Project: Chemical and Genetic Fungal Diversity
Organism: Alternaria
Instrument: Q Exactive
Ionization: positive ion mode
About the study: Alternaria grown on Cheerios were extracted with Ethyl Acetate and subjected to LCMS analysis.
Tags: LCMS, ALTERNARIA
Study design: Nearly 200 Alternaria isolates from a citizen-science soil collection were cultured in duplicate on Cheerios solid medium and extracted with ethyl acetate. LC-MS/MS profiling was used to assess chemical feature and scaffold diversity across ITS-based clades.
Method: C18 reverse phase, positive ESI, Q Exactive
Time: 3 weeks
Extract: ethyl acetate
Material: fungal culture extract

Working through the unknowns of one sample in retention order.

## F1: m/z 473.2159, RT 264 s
473.2145 : 100 <precursor>
455.2039 : 10 <C26H31O7+ (loss of H2O)>
429.1864 : 4
411.1740 : 5
401.2319 : 5 <C24H33O5+ (loss of C2O3)>
383.2227 : 4
277.0973 : 9
276.0941 : 45
275.0906 : 36 <C15H15O5+ (loss of C11H18O3)>
259.0962 : 5 <C15H15O4+>
219.1009 : 17 <C13H15O3+>
205.0853 : 5 <C12H13O3+>
187.0752 : 5 <C12H11O2+>
174.0672 : 20 <C11H10O2+•>
173.0593 : 6 <C11H9O2+>
159.0801 : 5 <C11H11O+>
145.0645 : 4 <C10H9O+>
137.0958 : 6 <C9H13O+>
111.0438 : 10 <C6H7O2+>
109.1010 : 4 <C8H13+>
95.0853 : 5 <C7H11+>
84.0523 : 10
83.0490 : 51 <C5H7O+>
69.0698 : 6 <C5H9+>
69.0334 : 5 <C4H5O+>
67.0542 : 6 <C5H7+>
57.0701 : 17 <C4H9+>
55.0544 : 6 <C4H7+>
What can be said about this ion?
Tentative composition C26H33O8+. This scan alone may not settle the call. Confidence 0.86.

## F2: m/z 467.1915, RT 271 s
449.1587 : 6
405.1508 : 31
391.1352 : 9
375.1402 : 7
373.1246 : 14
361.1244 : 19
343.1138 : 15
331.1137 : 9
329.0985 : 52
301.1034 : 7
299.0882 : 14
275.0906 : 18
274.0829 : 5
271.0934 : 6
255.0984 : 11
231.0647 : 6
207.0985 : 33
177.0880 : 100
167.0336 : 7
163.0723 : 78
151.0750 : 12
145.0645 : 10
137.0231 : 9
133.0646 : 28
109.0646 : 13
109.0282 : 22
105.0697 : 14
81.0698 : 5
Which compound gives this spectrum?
Small ions: 109.0646 C7H9O+, 109.0282 C6H5O2+, 105.0697 C8H9+, 81.0698 C6H9+.

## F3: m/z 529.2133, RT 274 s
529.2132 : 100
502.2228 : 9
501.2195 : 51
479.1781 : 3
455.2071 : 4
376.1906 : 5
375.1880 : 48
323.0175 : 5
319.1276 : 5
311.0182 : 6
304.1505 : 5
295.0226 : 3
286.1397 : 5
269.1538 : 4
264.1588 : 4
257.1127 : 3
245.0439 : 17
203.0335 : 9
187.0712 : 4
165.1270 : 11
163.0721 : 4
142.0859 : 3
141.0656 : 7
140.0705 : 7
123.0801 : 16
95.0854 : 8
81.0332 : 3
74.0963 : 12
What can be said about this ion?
Precursor loses CO to 501.2195. Small ions: 165.1270 C11H17O+, 142.0859 C7H12NO2+, 141.0656 C6H9N2O2+, 140.0705 C7H10NO2+, 123.0801 C8H11O+, 95.0854 C7H11+, 81.0332 C5H5O+, 74.0963 C4H12N+. Candidate ion formulas, none certain: C23H37N4O6S2+ 0.08.
